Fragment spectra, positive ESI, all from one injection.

{"id": "F1", "pepmass": 279.1592, "precursor_charge": "1+", "peaks": [[149.0236,1000,"C8H5O3+"],[279.1573,52,"C16H23O4+ (precursor)"]]}
ID: C16H23O4+; most likely C16H22O4 as [M+H]+. No structure assigned. Confidence 0.89. RT = 877 s.
Structure candidates for C16H22O4 [M+H]+, most likely first: Diisobutyl phthalate, CC(C)COC(=O)c1ccccc1C(=O)OCC(C)C: 0.30 | Dibutyl phthalate, CCCCOC(=O)c1ccccc1C(=O)OCCCC: 0.07 | Octyl hydrogen phthalate, CCCCCCCCOC(=O)c1ccccc1C(=O)O: 0.05 | something else: 0.58

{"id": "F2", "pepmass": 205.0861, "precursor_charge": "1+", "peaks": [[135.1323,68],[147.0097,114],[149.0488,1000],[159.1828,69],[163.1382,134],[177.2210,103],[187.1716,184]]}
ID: Composition C12H13O3+; not identified further. A better scan would help confirm this. Much of the strong signal is not assigned to this ion. RT = 879 s

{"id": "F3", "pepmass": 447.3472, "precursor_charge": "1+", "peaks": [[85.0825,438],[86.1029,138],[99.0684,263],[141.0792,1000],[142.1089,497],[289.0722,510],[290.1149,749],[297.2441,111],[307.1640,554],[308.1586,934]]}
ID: Ion formula probably C28H47O4+. A better scan would help confirm this. Much of the strong signal is not assigned to this ion. RT = 880 s

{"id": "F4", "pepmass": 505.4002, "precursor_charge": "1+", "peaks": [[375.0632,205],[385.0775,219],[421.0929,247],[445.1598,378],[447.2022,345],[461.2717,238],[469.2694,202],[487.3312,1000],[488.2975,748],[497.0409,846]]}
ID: Ion formula probably C30H53N2O4+. A better scan would help confirm this. Much of the strong signal is not assigned to this ion. RT = 881 s

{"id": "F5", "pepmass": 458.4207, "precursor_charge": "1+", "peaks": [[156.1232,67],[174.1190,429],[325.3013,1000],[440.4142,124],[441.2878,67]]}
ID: Composition C27H56NO4+; not identified further. A better scan would help confirm this. RT = 895 s

{"id": "F6", "pepmass": 551.3289, "precursor_charge": "1+", "peaks": [[383.1418,290,"C22H24O4P+"],[439.2042,1000,"C26H32O4P+"],[495.2671,161,"C30H40O4P+ (loss of C4H8)"]]}
ID: Tentatively bis(2,4-ditert-butylphenyl) phenyl phosphate, CC(C)(C)c1ccc(OP(=O)(Oc2ccccc2)Oc2ccc(C(C)(C)C)cc2C(C)(C)C)c(C(C)(C)C)c1 (C34H47O4P, [M+H]+). Confidence 0.55. RT = 897 s.
Structure candidates for C34H47O4P [M+H]+, most likely first: bis(2,4-ditert-butylphenyl) phenyl phosphate, CC(C)(C)c1ccc(OP(=O)(Oc2ccccc2)Oc2ccc(C(C)(C)C)cc2C(C)(C)C)c(C(C)(C)C)c1: 0.55 | something else: 0.45

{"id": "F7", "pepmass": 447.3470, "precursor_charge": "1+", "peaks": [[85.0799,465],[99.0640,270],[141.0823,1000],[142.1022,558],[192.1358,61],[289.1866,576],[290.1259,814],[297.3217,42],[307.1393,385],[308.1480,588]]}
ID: Ion formula probably C28H47O4+. A better scan would help confirm this. Much of the strong signal is not assigned to this ion. RT = 902 s

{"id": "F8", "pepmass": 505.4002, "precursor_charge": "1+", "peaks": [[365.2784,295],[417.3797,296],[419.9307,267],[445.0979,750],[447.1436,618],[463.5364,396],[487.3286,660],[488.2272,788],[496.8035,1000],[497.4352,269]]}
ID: Ion formula probably C30H53N2O4+. A better scan would help confirm this. Much of the strong signal is not assigned to this ion. RT = 902 s

{"id": "F9", "pepmass": 439.2039, "precursor_charge": "1+", "peaks": [[327.0785,586,"C18H16O4P+"],[383.1413,1000,"C22H24O4P+ (loss of C4H8)"],[439.2031,552,"C26H32O4P+ (precursor)"]]}
ID: C26H32O4P+; most likely C26H31O4P as [M+H]+. No structure assigned. Confidence 0.78. RT = 904 s.
Structure candidates for C26H31O4P [M+H]+, most likely first: bis(4-tert-butylphenyl) phenyl phosphate, CC(C)(C)c1ccc(OP(=O)(Oc2ccccc2)Oc2ccc(C(C)(C)C)cc2)cc1: 0.30 | bis(2-tert-butylphenyl) phenyl phosphate, CC(C)(C)c1ccccc1OP(=O)(Oc1ccccc1)Oc1ccccc1C(C)(C)C: 0.12 | (2,4-ditert-butylphenyl) diphenyl phosphate, CC(C)(C)c1ccc(OP(=O)(Oc2ccccc2)Oc2ccccc2)c(C(C)(C)C)c1: 0.03 | something else: 0.55

{"id": "F10", "pepmass": 495.2663, "precursor_charge": "1+", "peaks": [[327.0782,160,"C18H16O4P+"],[383.1416,653,"C22H24O4P+"],[439.2043,1000,"C26H32O4P+ (loss of C4H8)"],[495.2616,47,"C30H40O4P+ (precursor)"]]}
ID: Tentatively tris(4-tert-butylphenyl) phosphate, CC(C)(C)c1ccc(OP(=O)(Oc2ccc(C(C)(C)C)cc2)Oc2ccc(C(C)(C)C)cc2)cc1 (C30H39O4P, [M+H]+). Likely class: Organic phosphoric acids and derivatives. Confidence 0.53. RT = 906 s.
Structure candidates for C30H39O4P [M+H]+, most likely first: tris(4-tert-butylphenyl) phosphate, CC(C)(C)c1ccc(OP(=O)(Oc2ccc(C(C)(C)C)cc2)Oc2ccc(C(C)(C)C)cc2)cc1: 0.53 | Tris(tert-butylphenyl) phosphate, CC(C)(C)c1ccccc1OP(=O)(Oc1ccccc1C(C)(C)C)Oc1ccccc1C(C)(C)C: 0.09 | tris[4-(2-methylpropyl)phenyl] phosphate, CC(C)Cc1ccc(OP(=O)(Oc2ccc(CC(C)C)cc2)Oc2ccc(CC(C)C)cc2)cc1: 0.06 | something else: 0.32

{"id": "F11", "pepmass": 279.1593, "precursor_charge": "1+", "peaks": [[149.0236,1000,"C8H5O3+"],[279.1578,44,"C16H23O4+ (precursor)"]]}
ID: Tentatively Dibutyl phthalate, CCCCOC(=O)c1ccccc1C(=O)OCCCC or a related isomer (C16H22O4, [M+H]+). Confidence 0.62. RT = 914 s.
Structure candidates for C16H22O4 [M+H]+, most likely first: Dibutyl phthalate, CCCCOC(=O)c1ccccc1C(=O)OCCCC: 0.36 | Diisobutyl phthalate, CC(C)COC(=O)c1ccccc1C(=O)OCC(C)C: 0.06 | Octyl hydrogen phthalate, CCCCCCCCOC(=O)c1ccccc1C(=O)O: 0.05 | Butyl isobutyl phthalate, CCCCOC(=O)c1ccccc1C(=O)OCC(C)C: 0.04 | something else: 0.49

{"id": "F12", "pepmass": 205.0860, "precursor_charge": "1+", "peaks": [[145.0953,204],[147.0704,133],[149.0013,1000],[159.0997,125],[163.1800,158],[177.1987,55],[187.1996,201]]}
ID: Ion formula probably C12H13O3+. A better scan would help confirm this. Much of the strong signal is not assigned to this ion. RT = 916 s

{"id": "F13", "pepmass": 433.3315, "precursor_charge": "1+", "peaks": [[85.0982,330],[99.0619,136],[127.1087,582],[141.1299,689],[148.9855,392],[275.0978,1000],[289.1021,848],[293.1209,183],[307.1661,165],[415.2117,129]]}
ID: Ion formula probably C27H45O4+. A better scan would help confirm this. Much of the strong signal is not assigned to this ion. RT = 917 s

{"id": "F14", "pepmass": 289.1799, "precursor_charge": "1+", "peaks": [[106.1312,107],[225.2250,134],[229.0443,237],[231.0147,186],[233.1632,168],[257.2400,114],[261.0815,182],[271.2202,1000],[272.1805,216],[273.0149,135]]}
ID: Ion formula probably C18H25O3+. A better scan would help confirm this. Much of the strong signal is not assigned to this ion. RT = 922 s

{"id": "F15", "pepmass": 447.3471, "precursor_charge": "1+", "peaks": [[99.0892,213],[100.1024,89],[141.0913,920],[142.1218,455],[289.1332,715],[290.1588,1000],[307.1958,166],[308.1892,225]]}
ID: Ion formula probably C28H47O4+. Much of the strong signal is not assigned to this ion. RT = 926 s

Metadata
Organism or sample type: Homo sapiens
Instrument: LTQ Velos ETD
Run details: clinical group: reference population, no known metabolic disease; method: LC-MS/MS lipidomics, positive mode; material: cerebrospinal fluid
Dataset: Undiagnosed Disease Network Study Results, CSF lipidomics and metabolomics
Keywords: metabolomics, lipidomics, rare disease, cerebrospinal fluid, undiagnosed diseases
